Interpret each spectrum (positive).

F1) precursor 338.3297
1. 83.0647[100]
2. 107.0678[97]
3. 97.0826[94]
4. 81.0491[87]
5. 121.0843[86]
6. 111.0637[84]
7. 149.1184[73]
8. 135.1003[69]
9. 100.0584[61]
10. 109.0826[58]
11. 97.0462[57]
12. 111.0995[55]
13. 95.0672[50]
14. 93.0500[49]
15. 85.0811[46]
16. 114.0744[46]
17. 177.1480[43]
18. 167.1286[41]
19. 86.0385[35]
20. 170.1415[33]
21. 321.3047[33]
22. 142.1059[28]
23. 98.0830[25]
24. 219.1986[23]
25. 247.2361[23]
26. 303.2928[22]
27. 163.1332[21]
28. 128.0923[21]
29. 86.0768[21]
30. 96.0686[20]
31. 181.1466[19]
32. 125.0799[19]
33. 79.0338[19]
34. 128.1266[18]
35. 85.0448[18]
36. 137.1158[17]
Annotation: Losses from the precursor: H2O + NH3 to 303.2928. RT = 383 s

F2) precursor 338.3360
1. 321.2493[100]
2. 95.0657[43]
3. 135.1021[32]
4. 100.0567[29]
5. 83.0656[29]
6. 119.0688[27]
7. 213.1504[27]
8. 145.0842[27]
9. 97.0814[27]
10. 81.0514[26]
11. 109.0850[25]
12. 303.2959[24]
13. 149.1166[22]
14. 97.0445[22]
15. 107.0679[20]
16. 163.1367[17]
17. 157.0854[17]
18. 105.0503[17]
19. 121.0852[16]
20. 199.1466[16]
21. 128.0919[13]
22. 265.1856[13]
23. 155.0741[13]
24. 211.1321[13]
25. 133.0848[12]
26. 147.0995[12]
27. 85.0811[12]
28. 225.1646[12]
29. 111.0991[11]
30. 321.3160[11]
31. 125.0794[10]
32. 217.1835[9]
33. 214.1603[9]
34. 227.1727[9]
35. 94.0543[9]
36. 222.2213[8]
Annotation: Low-mass fragments fit 135.1021 C6H15O3+, 121.0852 C5H13O3+. RT = 350 s

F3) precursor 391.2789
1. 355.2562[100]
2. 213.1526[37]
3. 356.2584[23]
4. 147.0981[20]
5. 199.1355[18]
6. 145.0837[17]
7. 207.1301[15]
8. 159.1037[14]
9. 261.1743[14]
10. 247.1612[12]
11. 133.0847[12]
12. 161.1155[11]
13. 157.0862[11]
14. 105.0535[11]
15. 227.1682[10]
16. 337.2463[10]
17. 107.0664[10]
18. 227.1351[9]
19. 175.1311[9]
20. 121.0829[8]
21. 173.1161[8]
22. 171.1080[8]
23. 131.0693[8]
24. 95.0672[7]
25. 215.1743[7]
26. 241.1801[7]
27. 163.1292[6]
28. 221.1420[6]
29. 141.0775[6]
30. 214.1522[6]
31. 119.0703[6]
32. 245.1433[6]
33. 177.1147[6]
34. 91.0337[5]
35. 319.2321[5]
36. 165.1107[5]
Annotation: Losses from the precursor: 2 H2O to 355.2562, 3 H2O to 337.2463. Low-mass fragments fit 157.0862 C8H13O3+, 119.0703 C5H11O3+. RT = 275 s

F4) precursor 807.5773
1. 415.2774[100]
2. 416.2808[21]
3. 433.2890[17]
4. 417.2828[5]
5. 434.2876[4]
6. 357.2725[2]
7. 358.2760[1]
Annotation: Composition C48H80NaO8+; not identified further. This scan alone may not settle the call. Some main peaks are unassigned, so the spectrum may be mixed. RT = 340 s

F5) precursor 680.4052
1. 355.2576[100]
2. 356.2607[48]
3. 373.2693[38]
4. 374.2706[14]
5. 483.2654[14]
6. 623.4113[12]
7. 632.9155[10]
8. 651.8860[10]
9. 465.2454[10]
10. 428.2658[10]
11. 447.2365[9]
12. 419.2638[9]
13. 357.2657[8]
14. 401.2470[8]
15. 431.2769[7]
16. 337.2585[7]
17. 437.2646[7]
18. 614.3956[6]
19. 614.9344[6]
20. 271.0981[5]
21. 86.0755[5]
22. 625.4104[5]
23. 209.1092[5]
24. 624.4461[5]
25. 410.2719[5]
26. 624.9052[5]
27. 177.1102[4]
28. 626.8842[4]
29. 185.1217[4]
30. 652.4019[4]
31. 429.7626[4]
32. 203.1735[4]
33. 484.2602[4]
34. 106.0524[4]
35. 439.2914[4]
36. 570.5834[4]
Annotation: Tentative composition C36H58NO11+. This scan alone may not settle the call. Some main peaks are unassigned, so the spectrum may be mixed. RT = 283 s

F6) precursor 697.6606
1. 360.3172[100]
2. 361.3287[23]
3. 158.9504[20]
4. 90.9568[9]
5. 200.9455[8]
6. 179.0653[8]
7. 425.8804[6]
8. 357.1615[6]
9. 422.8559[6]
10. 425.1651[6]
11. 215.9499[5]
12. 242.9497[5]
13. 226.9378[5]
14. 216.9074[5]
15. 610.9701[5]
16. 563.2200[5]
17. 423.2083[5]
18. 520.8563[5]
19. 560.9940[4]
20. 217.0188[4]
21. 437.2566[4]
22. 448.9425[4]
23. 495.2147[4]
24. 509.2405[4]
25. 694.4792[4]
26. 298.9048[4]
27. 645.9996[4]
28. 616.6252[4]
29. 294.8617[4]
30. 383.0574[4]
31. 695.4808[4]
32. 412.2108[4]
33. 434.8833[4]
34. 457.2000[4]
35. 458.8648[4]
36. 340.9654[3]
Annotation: Tentative composition C44H86N2NaO2+. This scan alone may not settle the call. Some main peaks are unassigned, so the spectrum may be mixed. RT = 386 s

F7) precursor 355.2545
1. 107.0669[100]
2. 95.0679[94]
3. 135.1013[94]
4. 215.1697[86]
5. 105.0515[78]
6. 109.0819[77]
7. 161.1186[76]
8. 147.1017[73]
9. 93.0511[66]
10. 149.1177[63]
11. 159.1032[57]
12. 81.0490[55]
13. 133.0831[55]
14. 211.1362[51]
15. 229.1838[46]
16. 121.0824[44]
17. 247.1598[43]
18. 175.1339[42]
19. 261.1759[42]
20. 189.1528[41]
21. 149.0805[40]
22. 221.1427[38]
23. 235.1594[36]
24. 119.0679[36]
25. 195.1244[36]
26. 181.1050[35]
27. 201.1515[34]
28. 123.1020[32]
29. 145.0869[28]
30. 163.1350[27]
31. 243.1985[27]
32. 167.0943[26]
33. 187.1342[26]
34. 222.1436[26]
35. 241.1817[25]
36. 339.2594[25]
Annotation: Low-mass fragments fit 149.1177 C7H17O3+, 147.1017 C7H15O3+, 135.1013 C6H15O3+. RT = 359 s

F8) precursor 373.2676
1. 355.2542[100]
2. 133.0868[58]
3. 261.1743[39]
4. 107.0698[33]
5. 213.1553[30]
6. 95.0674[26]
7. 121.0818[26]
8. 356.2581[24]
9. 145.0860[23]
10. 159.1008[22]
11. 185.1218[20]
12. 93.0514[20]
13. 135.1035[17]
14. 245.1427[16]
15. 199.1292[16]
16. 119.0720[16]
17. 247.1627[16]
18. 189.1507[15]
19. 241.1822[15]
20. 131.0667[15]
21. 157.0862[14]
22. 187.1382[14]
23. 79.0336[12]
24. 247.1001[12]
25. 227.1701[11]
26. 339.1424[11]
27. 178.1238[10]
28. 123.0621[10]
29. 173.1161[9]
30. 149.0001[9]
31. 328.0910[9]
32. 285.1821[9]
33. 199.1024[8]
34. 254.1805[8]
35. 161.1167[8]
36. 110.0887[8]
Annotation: Tentative composition C19H37N2O5+. This scan alone may not settle the call. RT = 324 s

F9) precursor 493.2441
1. 465.2504[100] = C26H33N4O4+ (CO lost)
2. 447.2398[78] = C26H31N4O3+ (CH2O2 lost)
3. 431.2748[50]
4. 448.2411[38]
5. 466.2471[31]
6. 429.2277[28] = C26H29N4O2+ (CH2O2 + H2O lost)
7. 483.2625[18]
8. 411.2182[15]
9. 417.2414[11] = C26H31N3O2+•
10. 432.2831[11]
11. 430.2351[8]
12. 82.9244[7]
13. 453.2406[7] = C26H33N2O5+ (CN2 lost)
14. 435.2469[7]
15. 412.2262[6]
16. 386.1874[5] = C24H24N3O2+
17. 356.2666[5]
18. 110.0555[5]
19. 271.0995[5]
20. 157.0035[5]
21. 458.2474[4]
22. 165.1174[4]
23. 449.2943[4]
24. 175.0926[4]
25. 449.2345[4]
26. 465.7387[4]
27. 355.2636[4]
28. 395.1994[4]
29. 415.2389[4]
30. 491.2229[4]
31. 84.0229[4]
32. 310.1209[4]
33. 356.6606[4]
34. 107.0696[4]
35. 429.3476[4]
36. 415.1798[4]
Annotation: Tentative composition C27H33N4O5+. This scan alone may not settle the call. RT = 284 s

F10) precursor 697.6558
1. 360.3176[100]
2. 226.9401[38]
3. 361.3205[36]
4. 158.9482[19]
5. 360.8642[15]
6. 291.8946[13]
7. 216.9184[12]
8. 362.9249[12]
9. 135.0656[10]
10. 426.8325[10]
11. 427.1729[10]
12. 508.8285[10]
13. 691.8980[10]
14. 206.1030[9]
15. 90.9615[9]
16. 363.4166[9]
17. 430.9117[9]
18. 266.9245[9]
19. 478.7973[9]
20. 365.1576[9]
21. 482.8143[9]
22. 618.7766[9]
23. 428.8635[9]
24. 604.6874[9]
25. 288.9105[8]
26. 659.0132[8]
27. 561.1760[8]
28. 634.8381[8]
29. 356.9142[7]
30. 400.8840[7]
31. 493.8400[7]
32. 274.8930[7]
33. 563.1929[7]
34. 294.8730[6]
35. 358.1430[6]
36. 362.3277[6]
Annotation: Reads as inorganic or metal-containing ion. RT = 366 s

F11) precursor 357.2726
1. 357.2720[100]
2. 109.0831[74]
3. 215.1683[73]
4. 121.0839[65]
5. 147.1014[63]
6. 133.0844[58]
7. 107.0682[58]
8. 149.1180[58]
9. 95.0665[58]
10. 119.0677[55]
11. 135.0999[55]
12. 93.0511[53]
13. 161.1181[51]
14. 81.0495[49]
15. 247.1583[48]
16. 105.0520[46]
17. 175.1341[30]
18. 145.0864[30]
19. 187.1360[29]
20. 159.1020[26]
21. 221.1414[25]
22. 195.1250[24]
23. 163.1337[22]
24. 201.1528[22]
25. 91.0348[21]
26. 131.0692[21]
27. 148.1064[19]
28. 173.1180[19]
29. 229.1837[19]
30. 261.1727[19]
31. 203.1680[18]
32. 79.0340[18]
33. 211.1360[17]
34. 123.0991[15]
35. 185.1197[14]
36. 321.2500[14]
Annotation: Losses from the precursor: 2 H2O to 321.2500. Low-mass fragments fit 163.1337 C8H19O3+, 161.1181 C8H17O3+, 149.1180 C7H17O3+, 145.0864 C7H13O3+. RT = 339 s

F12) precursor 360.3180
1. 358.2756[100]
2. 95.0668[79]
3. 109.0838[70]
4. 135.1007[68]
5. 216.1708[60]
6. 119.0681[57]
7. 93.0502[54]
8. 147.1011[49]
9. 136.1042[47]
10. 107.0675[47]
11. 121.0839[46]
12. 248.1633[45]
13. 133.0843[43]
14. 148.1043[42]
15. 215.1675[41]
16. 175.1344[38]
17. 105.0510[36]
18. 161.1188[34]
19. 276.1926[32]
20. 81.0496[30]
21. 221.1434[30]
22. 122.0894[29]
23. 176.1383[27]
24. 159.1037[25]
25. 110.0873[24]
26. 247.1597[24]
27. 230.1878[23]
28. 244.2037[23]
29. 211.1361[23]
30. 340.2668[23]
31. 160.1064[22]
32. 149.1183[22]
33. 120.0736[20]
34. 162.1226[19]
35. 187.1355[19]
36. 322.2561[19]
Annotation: Low-mass fragments fit 135.1007 C6H15O3+. RT = 351 s

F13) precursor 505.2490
1. 437.2579[100]
2. 438.2648[36] = C25H34N4O3+•
3. 433.2780[26]
4. 449.2594[22] = C23H37N4O3S+ (C2O2 lost)
5. 439.2731[19]
6. 266.8980[12]
7. 450.2590[12]
8. 182.0447[12] = C8H8NO4+
9. 431.2336[11]
10. 262.8908[11]
11. 163.1326[11] = C8H19O3+
12. 95.0684[11]
13. 467.2638[11]
14. 380.2452[10]
15. 432.2465[10] = C24H36N2O3S+•
16. 128.9434[10]
17. 278.1711[10] = C11H24N3O5+
18. 402.1644[10] = C24H24N3OS+
19. 469.2823[10]
20. 262.9753[9]
21. 175.0252[9]
22. 399.1647[9]
23. 438.0946[9]
24. 451.2581[9]
25. 445.2898[9]
26. 293.1172[8]
27. 373.8910[8]
28. 107.0696[8] = C4H11O3+
29. 411.1913[8] = C23H27N2O5+ (C2H10N2S lost)
30. 422.2422[8] = C25H32N3O3+ (H5NO2S lost)
31. 459.2523[8]
32. 311.1289[8] = C19H19O4+
33. 397.2090[8]
34. 379.2441[7]
35. 437.1896[7]
36. 184.8655[7]
Annotation: [M+H]+ of C25H36N4O5S; best candidate, uncertain: Velusetrag, CC(C)n1c(=O)c(C(=O)NC2CC3CCC(C2)N3CC(O)CN(C)S(C)(=O)=O)cc2ccccc21. This scan alone may not settle the call. RT = 353 s.
Ranked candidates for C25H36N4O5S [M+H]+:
  Velusetrag, CC(C)n1c(=O)c(C(=O)NC2CC3CCC(C2)N3CC(O)CN(C)S(C)(=O)=O)cc2ccccc21 (67%)
  not listed (33%)

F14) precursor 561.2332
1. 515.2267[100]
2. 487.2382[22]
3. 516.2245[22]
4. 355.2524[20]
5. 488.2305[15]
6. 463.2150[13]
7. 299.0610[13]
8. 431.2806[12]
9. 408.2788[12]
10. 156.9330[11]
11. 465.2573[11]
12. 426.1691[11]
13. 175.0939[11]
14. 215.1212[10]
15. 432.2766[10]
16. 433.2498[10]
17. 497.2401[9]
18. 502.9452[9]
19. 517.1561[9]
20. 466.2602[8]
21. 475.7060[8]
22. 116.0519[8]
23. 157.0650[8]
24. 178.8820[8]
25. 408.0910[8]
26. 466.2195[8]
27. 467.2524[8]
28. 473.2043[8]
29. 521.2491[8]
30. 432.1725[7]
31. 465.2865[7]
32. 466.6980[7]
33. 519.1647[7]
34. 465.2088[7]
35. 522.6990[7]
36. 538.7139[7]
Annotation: Tentative composition C29H37O11+. This scan alone may not settle the call. Some main peaks are unassigned, so the spectrum may be mixed. RT = 286 s

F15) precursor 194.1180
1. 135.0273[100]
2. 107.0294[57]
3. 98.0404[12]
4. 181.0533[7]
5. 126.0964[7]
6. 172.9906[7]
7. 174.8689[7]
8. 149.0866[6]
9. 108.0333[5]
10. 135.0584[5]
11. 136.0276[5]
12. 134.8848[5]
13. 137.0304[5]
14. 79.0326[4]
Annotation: Tentative composition C11H16NO2+. This scan alone may not settle the call. Some main peaks are unassigned, so the spectrum may be mixed. RT = 328 s

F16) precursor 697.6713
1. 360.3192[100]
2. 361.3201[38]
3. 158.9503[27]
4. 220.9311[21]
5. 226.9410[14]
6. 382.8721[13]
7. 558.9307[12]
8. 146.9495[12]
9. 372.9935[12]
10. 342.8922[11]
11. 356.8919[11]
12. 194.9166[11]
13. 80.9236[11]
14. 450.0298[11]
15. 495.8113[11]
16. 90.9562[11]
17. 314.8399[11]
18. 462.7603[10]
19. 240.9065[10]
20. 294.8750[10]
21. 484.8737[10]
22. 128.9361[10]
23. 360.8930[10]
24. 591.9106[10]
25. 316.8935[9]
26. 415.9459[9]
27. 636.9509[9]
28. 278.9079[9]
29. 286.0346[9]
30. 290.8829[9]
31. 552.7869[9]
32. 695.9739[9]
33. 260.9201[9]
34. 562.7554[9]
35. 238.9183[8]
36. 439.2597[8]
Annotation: Reads as inorganic or metal-containing ion. RT = 365 s

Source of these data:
Instrument: maXis
Study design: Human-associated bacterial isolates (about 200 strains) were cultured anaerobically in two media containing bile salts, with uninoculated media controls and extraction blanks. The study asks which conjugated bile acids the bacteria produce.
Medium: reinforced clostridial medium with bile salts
Extract: methanol
Time: 72 h anaerobic incubation
Strain: Propionibacterium acnes HL002PA1
Run type: medium control
Method: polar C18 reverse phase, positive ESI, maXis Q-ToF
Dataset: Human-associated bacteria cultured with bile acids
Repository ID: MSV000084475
